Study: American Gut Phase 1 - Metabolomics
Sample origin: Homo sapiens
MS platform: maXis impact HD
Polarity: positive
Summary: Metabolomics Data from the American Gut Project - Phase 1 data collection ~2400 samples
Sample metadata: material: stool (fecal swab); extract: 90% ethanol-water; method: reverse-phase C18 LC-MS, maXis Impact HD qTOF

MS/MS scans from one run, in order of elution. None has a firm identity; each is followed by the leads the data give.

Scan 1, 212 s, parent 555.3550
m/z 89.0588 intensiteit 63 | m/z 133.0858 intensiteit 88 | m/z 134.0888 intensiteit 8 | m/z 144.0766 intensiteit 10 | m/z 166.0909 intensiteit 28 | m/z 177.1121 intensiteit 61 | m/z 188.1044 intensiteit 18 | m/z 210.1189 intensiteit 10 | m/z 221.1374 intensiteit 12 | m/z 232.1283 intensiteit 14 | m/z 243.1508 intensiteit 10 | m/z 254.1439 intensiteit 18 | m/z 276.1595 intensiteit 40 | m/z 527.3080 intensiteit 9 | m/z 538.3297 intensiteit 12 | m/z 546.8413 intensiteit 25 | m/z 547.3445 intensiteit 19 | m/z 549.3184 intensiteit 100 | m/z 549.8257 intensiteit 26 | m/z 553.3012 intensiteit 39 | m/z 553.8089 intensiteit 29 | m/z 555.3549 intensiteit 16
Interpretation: Small ions: 144.0766 C5H10N3O2+, 133.0858 C6H13O3+.

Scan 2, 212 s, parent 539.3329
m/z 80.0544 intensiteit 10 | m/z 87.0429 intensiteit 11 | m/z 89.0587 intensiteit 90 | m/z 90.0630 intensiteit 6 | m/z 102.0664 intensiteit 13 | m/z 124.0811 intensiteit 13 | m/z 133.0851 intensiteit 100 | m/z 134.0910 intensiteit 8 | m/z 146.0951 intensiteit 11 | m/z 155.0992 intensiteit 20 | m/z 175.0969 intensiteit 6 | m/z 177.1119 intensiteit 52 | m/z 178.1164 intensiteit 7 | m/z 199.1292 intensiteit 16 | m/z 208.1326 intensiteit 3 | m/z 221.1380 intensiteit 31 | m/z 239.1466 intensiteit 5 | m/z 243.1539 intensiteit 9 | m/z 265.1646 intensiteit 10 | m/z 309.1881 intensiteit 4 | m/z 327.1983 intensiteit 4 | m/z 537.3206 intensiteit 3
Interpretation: Ion formula probably C28H47N2O8+. Another ion of the same compound would help confirm this. Estimated probability 0.64.
Fragment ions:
87.0429 = C4H7O2+
146.0951 = C10H12N+
265.1646 = C12H25O6+

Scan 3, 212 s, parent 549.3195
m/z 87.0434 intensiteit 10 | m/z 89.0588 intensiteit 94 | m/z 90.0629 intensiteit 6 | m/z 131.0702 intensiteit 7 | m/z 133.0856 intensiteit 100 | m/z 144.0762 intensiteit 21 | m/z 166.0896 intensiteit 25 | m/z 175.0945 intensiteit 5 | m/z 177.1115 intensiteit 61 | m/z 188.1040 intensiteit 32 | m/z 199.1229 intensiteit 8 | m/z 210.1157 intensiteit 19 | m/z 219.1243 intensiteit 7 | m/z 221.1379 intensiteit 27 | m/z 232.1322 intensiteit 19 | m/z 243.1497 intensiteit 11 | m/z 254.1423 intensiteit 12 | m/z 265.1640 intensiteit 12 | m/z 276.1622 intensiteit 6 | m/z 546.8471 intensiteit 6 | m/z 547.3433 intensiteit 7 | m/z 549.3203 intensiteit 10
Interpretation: Small ions: 144.0762 C5H10N3O2+, 133.0856 C6H13O3+, 131.0702 C6H11O3+, 87.0434 C4H7O2+.

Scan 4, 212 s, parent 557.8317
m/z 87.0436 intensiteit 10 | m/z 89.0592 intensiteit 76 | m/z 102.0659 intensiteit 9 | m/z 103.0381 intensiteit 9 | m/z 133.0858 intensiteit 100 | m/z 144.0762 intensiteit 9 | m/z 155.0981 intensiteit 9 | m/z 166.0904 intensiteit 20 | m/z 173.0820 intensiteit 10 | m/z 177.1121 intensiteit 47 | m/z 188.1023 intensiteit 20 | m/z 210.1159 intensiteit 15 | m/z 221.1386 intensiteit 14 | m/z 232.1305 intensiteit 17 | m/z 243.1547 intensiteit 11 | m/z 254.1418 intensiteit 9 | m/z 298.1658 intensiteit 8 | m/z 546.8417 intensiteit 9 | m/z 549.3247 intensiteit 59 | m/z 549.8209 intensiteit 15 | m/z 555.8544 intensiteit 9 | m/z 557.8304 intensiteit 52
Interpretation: Small ions: 173.0820 C9H9N4+, 144.0762 C5H10N3O2+, 133.0858 C6H13O3+, 102.0659 C3H8N3O+, 89.0592 C4H9O2+, 87.0436 C4H7O2+.

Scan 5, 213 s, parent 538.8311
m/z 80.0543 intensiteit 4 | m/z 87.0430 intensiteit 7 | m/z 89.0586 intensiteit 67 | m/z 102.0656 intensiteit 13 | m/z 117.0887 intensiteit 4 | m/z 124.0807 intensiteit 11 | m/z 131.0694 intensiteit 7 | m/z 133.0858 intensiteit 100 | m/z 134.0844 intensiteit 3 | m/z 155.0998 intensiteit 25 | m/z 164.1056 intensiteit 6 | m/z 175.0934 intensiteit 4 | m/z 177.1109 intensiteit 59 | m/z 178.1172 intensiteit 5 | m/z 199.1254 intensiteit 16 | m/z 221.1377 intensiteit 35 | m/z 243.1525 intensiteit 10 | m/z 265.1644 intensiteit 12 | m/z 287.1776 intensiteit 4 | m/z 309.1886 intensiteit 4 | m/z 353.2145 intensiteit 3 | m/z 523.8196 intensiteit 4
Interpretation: Small ions: 133.0858 C6H13O3+, 131.0694 C6H11O3+, 102.0656 C3H8N3O+.

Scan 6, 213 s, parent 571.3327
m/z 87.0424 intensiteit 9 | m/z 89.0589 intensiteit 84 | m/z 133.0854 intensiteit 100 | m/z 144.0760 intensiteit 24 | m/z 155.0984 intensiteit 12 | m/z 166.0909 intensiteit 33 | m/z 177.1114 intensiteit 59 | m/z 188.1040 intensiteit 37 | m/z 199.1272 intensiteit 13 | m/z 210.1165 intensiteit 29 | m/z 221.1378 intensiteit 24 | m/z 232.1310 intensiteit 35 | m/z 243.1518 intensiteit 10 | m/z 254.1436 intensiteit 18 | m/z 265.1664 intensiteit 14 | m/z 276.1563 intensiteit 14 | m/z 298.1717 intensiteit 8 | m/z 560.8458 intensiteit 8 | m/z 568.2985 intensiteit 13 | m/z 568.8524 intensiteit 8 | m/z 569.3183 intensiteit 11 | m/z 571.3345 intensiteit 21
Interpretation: Ion formula probably C26H51O13+. Another ion of the same compound would help confirm this. Estimated probability 0.80.
Fragment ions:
89.0589 = C4H9O2+
133.0854 = C6H13O3+
177.1114 = C8H17O4+
221.1378 = C10H21O5+
571.3345 = C26H51O13+ precursor

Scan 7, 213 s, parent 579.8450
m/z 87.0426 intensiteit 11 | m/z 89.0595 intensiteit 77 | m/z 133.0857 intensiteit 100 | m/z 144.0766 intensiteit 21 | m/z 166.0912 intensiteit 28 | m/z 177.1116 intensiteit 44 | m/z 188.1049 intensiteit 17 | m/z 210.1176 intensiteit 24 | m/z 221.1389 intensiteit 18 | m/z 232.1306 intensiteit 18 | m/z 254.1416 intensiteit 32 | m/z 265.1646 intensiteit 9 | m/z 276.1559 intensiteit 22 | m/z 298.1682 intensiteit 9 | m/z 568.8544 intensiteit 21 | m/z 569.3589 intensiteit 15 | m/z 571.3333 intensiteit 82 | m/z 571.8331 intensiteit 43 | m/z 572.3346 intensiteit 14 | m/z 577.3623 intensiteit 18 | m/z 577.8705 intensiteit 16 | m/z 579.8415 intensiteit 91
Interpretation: Small ions: 144.0766 C5H10N3O2+, 133.0857 C6H13O3+, 89.0595 C4H9O2+.

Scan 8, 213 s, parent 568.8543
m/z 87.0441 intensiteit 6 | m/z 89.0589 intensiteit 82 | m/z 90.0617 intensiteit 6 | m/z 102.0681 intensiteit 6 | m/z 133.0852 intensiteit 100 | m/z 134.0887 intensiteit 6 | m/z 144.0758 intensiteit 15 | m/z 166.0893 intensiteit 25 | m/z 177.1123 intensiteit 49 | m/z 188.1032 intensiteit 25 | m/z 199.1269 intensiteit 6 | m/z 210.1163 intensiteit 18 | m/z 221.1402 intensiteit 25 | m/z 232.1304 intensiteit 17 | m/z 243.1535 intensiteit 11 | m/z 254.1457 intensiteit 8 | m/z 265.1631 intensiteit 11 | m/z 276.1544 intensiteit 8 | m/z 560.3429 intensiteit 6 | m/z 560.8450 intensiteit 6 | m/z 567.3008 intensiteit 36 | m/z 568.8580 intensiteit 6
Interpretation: Small ions: 144.0758 C5H10N3O2+, 133.0852 C6H13O3+, 87.0441 C4H7O2+.
